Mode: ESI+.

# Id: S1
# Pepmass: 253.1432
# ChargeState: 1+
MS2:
moz:81.0704, ab:11, id:C6H9+ (C8H12O4 lost)
moz:95.0859, ab:12, id:C7H11+ (C7H10O4 lost)
moz:119.0858, ab:11, id:C9H11+ (C5H10O4 lost)
moz:169.0858, ab:24, id:C9H13O3+ (C5H8O lost)
moz:179.0706, ab:13, id:C10H11O3+ (C4H10O lost)
moz:197.0807, ab:24, id:C10H13O4+ (C4H8 lost)
moz:207.1379, ab:48, id:C13H19O2+ (CH2O2 lost)
moz:235.1319, ab:23
moz:235.1687, ab:31
moz:253.1432, ab:100, id:C14H21O4+ (precursor)
Annotation: Ion C14H21O4+, likely [M+H]+ of C14H20O4; structure open. Elutes at 8.0 min.

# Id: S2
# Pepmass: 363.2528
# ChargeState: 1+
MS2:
moz:81.0705, ab:14, id:C6H9+
moz:89.0602, ab:28
moz:107.0859, ab:13, id:C8H11+
moz:131.0855, ab:13, id:C10H11+
moz:133.1012, ab:100
moz:163.0753, ab:21, id:C10H11O2+
moz:175.1118, ab:13, id:C12H15O+ (C10H20O3 lost)
moz:195.1228, ab:12
moz:289.2159, ab:93, id:C19H29O2+ (C3H6O2 lost)
moz:345.2429, ab:35, id:C22H33O3+ (H2O lost)
Annotation: Ion C22H35O4+, likely [M+H]+ of C22H34O4; structure open. Elutes at 10.8 min.

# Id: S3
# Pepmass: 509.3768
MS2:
moz:81.0704, ab:18, id:C6H9+
moz:95.0859, ab:16, id:C7H11+
moz:137.1325, ab:21, id:C10H17+
moz:140.1433, ab:76, id:C9H18N+
moz:220.2140, ab:19
moz:237.2203, ab:16
moz:238.2246, ab:25
moz:276.2683, ab:30, id:C19H34N+
moz:312.2611, ab:31
moz:429.4200, ab:100, id:C29H53N2+ (SO3 lost)
Annotation: Ion C29H53N2O3S+, likely [M+H]+ of C29H52N2O3S; structure open. Elutes at 10.2 min.

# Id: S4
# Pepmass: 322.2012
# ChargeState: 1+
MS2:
moz:84.0815, ab:2, id:C5H10N+
moz:86.0970, ab:3, id:C5H12N+
moz:164.1431, ab:2, id:C11H18N+ (C7H10O4 lost)
moz:277.1189, ab:2
moz:304.1225, ab:2
moz:304.1581, ab:4
moz:304.1933, ab:3
moz:305.1124, ab:3
moz:305.1477, ab:3
moz:322.2012, ab:100, id:C18H28NO4+ (precursor)
Annotation: Tentative composition C18H28NO4+. Elutes at 3.1 min.

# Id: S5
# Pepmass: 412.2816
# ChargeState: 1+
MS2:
moz:75.0447, ab:67, id:C3H7O2+
moz:81.0704, ab:74, id:C6H9+
moz:85.1016, ab:24, id:C6H13+
moz:95.0859, ab:49, id:C7H11+
moz:98.9846, ab:52, id:H4O4P+
moz:104.0709, ab:48, id:C4H10NO2+
moz:172.1332, ab:46, id:C9H18NO2+
moz:271.2623, ab:37
moz:369.2393, ab:64
moz:376.3210, ab:100
Annotation: Tentative composition C19H43NO6P+. A better scan would help confirm this. Elutes at 9.8 min.

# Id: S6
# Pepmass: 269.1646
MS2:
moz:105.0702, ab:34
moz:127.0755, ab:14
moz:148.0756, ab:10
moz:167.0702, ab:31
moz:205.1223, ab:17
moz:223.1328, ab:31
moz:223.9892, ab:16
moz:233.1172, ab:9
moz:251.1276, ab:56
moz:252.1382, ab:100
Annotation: Ion C17H21N2O+, likely [M+H]+ of C17H20N2O; structure open. Elutes at 5.2 min.

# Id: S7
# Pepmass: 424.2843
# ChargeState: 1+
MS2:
moz:91.0547, ab:2, id:C7H7+
moz:95.0859, ab:2, id:C7H11+
moz:101.0601, ab:17, id:C5H9O2+
moz:119.0858, ab:3, id:C9H11+
moz:288.1956, ab:3, id:C18H26NO2+ (C9H12O lost)
moz:361.2003, ab:2
moz:388.2041, ab:12
moz:389.1955, ab:3
moz:406.2737, ab:7
moz:424.2845, ab:100, id:C27H38NO3+ (precursor)
Annotation: Tentative composition C27H38NO3+. Elutes at 8.3 min.
Structure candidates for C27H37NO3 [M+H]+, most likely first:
- CC1c2ccc3c(c2C2(O)CC4CCC1N2C4)CC1C3CC(O)C2CC(O)CCC21C (10%)
- none of these (90%)

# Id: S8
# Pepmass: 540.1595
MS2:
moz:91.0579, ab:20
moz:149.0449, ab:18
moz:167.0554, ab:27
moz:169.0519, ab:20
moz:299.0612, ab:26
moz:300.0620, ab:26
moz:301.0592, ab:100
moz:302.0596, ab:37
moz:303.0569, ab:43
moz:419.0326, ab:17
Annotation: Small ions: 149.0449 C5H9O5+. Elutes at 11.6 min.

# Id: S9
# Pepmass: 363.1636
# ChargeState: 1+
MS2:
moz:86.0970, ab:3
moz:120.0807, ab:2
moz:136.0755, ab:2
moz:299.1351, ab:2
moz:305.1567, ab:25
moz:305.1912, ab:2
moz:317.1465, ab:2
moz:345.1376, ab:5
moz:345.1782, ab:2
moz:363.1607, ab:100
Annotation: Small ions: 136.0755 C8H10NO+, 120.0807 C8H10N+, 86.0970 C5H12N+. Elutes at 3.5 min.

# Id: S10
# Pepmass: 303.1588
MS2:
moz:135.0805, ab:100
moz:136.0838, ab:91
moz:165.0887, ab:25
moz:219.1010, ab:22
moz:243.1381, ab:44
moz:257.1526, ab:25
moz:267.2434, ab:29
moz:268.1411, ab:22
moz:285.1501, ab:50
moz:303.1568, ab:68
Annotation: Losses from the precursor: H2O to 285.1501, C2H4O2 to 243.1381. Small ions: 135.0805 C9H11O+. Elutes at 6.0 min.

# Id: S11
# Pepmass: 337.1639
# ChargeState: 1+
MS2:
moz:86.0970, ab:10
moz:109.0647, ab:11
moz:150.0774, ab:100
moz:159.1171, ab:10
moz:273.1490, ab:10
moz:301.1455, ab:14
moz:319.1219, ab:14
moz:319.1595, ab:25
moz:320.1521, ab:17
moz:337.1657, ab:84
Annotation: Losses from the precursor: CH2O2 + H2O to 273.1490. Small ions: 159.1171 C12H15+, 150.0774 C6H8N5+, 109.0647 C7H9O+, 86.0970 C5H12N+. Elutes at 4.3 min.

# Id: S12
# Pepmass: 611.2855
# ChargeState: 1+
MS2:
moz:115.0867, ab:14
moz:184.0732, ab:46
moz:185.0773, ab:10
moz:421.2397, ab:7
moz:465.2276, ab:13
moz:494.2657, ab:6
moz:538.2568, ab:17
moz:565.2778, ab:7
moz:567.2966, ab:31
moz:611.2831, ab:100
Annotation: Losses from the precursor: CO2 to 567.2966. Small ions: 115.0867 C5H11N2O+. Elutes at 10.4 min.

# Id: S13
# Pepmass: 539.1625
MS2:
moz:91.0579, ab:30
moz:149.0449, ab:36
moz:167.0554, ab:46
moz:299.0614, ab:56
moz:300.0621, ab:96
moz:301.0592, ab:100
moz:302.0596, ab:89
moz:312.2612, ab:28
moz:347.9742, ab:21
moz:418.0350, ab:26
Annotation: Small ions: 149.0449 C5H9O5+. Elutes at 12.2 min.

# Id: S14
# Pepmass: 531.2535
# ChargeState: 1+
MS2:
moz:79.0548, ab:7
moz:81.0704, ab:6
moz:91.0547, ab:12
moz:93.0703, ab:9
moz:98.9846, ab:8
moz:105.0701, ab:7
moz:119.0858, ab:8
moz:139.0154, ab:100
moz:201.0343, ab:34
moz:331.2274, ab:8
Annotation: Small ions: 119.0858 C9H11+, 105.0701 C8H9+, 93.0703 C7H9+, 91.0547 C7H7+, 81.0704 C6H9+, 79.0548 C6H7+. Elutes at 9.2 min.

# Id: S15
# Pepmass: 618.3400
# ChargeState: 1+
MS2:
moz:81.0705, ab:1
moz:86.0970, ab:18, id:C5H12N+
moz:104.1074, ab:57, id:C5H14NO+
moz:124.9997, ab:9, id:C2H6O4P+
moz:184.0733, ab:100, id:C5H15NO4P+
moz:502.2572, ab:3
moz:520.3629, ab:2
moz:582.3206, ab:4, id:C30H49NO8P+ (2 H2O lost)
moz:600.3294, ab:8, id:C30H51NO9P+ (H2O lost)
moz:618.3458, ab:8, id:C30H53NO10P+ (precursor)
Annotation: Ion C30H53NO10P+, likely [M+H]+ of C30H52NO10P; structure open. Elutes at 6.8 min.

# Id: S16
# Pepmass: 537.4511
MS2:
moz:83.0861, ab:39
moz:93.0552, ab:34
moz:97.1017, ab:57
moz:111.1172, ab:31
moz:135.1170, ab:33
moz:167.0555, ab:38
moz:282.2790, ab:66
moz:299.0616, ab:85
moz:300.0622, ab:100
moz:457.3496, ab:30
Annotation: Small ions: 135.1170 C10H15+, 111.1172 C8H15+, 97.1017 C7H13+, 93.0552 C3H9O3+, 83.0861 C6H11+. Elutes at 12.5 min.

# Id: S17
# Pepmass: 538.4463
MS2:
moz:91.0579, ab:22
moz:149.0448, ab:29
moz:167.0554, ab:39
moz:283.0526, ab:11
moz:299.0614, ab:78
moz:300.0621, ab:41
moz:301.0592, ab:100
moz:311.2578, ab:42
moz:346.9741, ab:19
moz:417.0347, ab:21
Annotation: Small ions: 149.0448 C5H9O5+. Elutes at 12.2 min.

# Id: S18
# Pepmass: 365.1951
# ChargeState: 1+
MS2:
moz:81.0705, ab:31, id:C6H9+
moz:93.0702, ab:34, id:C7H9+
moz:95.0858, ab:26, id:C7H11+
moz:107.0858, ab:26, id:C8H11+
moz:131.0859, ab:30, id:C10H11+
moz:133.1012, ab:27
moz:203.1063, ab:28, id:C13H15O2+ (C7H14O4 lost)
moz:329.1742, ab:31
moz:347.1851, ab:29, id:C20H27O5+ (H2O lost)
moz:365.1957, ab:100, id:C20H29O6+ (precursor)
Annotation: Ion C20H29O6+, likely [M+H]+ of C20H28O6; structure open. Elutes at 8.4 min.

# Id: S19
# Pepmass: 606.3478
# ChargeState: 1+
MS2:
moz:75.0447, ab:35, id:C3H7O2+
moz:85.0290, ab:60, id:C4H5O2+
moz:91.0395, ab:50, id:C3H7O3+
moz:93.0551, ab:100, id:C3H9O3+
moz:97.0289, ab:39, id:C5H5O2+
moz:117.0702, ab:26, id:C9H9+
moz:127.0389, ab:33, id:C6H7O3+
moz:145.0496, ab:56, id:C6H9O4+
moz:163.0600, ab:76, id:C6H11O5+
moz:255.1076, ab:28, id:C9H19O8+
Annotation: Ion C29H52NO12+, likely [M+NH4]+ of C29H48O12; structure open. Elutes at 6.6 min.

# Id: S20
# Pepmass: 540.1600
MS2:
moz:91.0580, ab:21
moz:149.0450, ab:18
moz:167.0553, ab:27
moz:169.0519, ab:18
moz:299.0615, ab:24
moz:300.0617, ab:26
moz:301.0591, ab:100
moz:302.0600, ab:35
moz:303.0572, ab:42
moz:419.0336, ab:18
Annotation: Small ions: 149.0450 C5H9O5+. Elutes at 12.2 min.

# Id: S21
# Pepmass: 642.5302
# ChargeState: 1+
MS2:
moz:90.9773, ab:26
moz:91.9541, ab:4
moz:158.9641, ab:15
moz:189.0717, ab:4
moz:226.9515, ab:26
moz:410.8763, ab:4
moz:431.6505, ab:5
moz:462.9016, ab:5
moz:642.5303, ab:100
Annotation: Reads as inorganic or metal-containing ion. Elutes at 13.1 min.

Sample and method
Source given for the study: environmental samples
Instrument: Q Exactive
Preparation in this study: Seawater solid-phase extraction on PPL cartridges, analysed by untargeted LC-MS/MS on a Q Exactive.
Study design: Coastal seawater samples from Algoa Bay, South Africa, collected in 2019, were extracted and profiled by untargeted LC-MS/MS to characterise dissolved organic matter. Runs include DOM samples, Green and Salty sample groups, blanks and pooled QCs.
Material: coastal sea water DOM
Extract: PPL solid-phase extraction
Title: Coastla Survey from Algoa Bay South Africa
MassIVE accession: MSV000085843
